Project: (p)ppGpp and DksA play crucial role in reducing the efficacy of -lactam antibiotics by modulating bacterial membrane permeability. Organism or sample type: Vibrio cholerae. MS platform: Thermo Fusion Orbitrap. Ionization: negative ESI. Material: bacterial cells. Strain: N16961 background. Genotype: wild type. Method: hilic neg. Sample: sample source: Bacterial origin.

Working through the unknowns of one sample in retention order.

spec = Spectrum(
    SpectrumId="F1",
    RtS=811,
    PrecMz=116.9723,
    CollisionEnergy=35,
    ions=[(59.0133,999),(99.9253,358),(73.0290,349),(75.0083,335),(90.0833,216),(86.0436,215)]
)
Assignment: No formula scored well. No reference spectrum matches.

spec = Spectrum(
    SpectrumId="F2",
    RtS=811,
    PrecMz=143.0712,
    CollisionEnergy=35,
    ions=[(59.0135,999,"C2H3O2- (C5H8O lost)")]
)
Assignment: Ion C7H11O3-, likely [M-H]- of C7H12O3; structure open. (p = 0.82) The spectrum may be mixed.

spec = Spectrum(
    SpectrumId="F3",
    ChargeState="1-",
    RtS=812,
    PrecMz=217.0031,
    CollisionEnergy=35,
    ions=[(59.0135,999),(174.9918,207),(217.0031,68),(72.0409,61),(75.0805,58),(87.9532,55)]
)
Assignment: Losses from the precursor: C2H2O to 174.9918. No formula scored well. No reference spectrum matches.
